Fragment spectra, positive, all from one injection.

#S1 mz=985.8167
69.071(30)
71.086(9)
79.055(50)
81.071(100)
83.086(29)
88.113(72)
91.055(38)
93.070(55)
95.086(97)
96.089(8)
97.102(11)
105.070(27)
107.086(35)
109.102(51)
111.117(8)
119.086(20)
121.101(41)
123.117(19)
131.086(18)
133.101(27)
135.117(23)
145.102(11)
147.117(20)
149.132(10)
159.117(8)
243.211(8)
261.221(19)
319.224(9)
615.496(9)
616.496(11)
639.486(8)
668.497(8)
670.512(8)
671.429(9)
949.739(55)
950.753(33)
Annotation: Small ions: 109.102 C8H13+, 95.086 C7H11+, 93.070 C7H9+, 88.113 C5H14N+, 81.071 C6H9+. No confident formula. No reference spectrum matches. RT 695 s.

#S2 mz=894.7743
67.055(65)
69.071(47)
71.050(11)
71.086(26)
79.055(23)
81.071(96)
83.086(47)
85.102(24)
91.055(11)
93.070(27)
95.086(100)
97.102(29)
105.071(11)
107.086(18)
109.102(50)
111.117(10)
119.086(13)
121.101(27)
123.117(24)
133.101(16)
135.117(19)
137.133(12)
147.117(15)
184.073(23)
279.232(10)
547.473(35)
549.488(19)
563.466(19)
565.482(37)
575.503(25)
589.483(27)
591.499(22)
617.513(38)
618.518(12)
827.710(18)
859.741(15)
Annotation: Precursor loses H2O + NH3 to 859.741. Best ion formula, uncertain: C54H104NO8+. RT 696 s.

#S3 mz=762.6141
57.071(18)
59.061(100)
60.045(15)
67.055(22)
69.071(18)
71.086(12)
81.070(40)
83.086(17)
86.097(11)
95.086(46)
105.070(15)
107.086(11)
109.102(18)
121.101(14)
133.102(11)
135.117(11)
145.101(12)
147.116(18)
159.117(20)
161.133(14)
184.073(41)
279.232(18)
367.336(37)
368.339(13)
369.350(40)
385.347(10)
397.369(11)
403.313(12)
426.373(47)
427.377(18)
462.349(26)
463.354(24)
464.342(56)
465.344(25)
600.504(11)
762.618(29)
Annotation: Small ions: 159.117 C12H15+, 95.086 C7H11+, 81.070 C6H9+, 67.055 C5H7+, 59.061 C2H7N2+. No confident formula. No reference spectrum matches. RT 696 s.

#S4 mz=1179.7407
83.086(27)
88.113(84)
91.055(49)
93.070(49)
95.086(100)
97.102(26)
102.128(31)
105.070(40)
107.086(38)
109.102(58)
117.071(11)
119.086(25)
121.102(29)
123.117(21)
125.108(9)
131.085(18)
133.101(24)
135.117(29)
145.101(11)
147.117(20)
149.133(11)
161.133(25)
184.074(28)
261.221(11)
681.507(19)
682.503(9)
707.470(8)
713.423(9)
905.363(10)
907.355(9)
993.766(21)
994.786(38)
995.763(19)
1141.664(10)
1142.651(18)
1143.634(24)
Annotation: Small ions: 109.102 C8H13+, 95.086 C7H11+, 93.070 C7H9+, 91.055 C7H7+, 88.113 C5H14N+. Often a marker: 91.055 (benzyl or tropylium); isomers are possible. No confident formula. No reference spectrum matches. RT 696 s.

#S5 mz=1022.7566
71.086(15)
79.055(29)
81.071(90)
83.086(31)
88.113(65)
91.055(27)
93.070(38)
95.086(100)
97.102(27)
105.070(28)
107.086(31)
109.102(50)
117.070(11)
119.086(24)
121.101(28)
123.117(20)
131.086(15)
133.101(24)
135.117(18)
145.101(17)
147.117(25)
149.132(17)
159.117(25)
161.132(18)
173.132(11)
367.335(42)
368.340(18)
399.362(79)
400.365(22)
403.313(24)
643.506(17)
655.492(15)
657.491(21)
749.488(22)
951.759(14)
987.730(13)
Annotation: Small ions: 109.102 C8H13+, 95.086 C7H11+, 93.070 C7H9+, 88.113 C5H14N+, 81.071 C6H9+. No confident formula. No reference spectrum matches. RT 696 s.

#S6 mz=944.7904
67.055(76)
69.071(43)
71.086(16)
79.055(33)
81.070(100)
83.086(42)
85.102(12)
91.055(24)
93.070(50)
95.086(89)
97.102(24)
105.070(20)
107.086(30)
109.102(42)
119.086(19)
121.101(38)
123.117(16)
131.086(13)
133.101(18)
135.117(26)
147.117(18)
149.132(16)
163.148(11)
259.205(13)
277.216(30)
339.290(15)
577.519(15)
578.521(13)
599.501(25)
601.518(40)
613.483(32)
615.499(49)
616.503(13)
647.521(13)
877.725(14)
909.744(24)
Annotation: Best ion formula, uncertain: C58H106NO8+. This scan alone may not settle the call. RT 697 s.

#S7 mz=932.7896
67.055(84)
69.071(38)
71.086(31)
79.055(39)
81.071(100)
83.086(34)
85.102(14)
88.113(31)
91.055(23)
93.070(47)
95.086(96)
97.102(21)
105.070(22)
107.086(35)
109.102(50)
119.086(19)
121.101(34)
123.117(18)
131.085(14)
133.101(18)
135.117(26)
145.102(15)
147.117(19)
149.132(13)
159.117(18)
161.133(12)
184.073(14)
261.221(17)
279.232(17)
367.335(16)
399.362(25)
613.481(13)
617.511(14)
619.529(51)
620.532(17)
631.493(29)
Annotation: Best ion formula, uncertain: C57H106NO8+. RT 697 s.

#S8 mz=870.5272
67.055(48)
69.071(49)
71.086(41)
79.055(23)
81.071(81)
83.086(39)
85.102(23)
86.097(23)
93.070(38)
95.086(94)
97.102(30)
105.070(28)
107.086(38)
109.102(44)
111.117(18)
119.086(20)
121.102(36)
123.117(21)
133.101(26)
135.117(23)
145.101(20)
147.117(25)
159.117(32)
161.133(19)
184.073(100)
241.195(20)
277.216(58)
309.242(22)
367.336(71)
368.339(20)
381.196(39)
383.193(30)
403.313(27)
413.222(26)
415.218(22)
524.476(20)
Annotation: Small ions: 109.102 C8H13+, 95.086 C7H11+, 81.071 C6H9+, 69.071 C5H9+, 67.055 C5H7+. No confident formula. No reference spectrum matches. RT 697 s.

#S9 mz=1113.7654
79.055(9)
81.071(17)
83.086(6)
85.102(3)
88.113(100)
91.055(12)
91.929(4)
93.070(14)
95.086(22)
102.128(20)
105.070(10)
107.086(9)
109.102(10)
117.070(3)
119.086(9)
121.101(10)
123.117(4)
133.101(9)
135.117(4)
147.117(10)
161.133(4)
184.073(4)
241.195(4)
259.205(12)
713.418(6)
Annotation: Small ions: 102.128 C6H16N+, 95.086 C7H11+, 93.070 C7H9+, 88.113 C5H14N+, 81.071 C6H9+. No confident formula. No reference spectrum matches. RT 698 s.

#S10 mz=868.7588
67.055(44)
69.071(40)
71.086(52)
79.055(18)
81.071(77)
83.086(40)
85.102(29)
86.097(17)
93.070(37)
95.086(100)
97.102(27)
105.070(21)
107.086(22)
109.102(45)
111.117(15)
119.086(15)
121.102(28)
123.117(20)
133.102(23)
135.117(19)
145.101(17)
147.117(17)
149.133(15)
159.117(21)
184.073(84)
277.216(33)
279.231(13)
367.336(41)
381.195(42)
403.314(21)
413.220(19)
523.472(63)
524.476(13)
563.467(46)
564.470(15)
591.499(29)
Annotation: Small ions: 109.102 C8H13+, 95.086 C7H11+, 81.071 C6H9+, 71.086 C5H11+, 67.055 C5H7+. No confident formula. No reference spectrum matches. RT 699 s.

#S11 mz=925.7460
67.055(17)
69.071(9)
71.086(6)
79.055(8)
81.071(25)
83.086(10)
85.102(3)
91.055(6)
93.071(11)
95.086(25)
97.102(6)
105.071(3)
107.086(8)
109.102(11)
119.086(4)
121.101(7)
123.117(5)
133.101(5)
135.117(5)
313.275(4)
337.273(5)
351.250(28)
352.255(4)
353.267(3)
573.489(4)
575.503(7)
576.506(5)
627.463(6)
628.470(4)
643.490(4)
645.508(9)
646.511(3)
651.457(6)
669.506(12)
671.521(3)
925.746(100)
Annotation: Best ion formula, uncertain: C56H102NaO8+. RT 700 s.

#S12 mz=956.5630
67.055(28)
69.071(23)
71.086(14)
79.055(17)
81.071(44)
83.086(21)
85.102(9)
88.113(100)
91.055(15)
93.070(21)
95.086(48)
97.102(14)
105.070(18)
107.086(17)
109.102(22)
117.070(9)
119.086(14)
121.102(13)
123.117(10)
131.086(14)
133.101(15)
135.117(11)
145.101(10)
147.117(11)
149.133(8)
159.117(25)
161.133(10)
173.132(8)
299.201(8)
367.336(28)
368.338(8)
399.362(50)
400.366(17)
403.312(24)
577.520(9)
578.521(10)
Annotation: Small ions: 159.117 C12H15+, 95.086 C7H11+, 88.113 C5H14N+, 81.071 C6H9+, 67.055 C5H7+. No confident formula. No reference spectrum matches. RT 701 s.

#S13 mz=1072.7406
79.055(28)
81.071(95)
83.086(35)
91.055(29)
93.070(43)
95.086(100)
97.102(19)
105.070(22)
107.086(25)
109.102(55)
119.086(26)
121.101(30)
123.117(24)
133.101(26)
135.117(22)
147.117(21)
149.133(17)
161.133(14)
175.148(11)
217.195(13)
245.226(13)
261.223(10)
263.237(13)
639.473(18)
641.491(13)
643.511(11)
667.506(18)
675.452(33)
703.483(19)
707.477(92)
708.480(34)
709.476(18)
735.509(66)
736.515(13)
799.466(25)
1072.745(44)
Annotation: Small ions: 109.102 C8H13+, 95.086 C7H11+, 93.070 C7H9+, 83.086 C6H11+, 81.071 C6H9+. No confident formula. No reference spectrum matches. RT 701 s.

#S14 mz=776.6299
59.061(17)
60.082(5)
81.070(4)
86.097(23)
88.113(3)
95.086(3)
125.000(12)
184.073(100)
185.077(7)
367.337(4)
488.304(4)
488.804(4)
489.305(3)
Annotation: Small ions: 86.097 C5H12N+, 60.082 C3H10N+, 59.061 C2H7N2+. No confident formula. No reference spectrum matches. RT 702 s.

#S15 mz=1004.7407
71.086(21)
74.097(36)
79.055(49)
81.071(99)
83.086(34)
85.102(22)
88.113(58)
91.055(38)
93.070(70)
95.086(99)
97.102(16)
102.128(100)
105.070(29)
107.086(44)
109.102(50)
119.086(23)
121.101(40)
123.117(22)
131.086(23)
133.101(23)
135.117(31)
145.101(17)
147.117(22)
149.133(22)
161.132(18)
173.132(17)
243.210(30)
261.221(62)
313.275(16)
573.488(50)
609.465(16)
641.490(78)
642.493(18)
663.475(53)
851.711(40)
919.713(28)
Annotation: Small ions: 102.128 C6H16N+, 95.086 C7H11+, 93.070 C7H9+, 88.113 C5H14N+, 81.071 C6H9+. No confident formula. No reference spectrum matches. RT 703 s.

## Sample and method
Source: Homo sapiens
Material: plasma
Extract: chloroform/methanol (2:1)
Study: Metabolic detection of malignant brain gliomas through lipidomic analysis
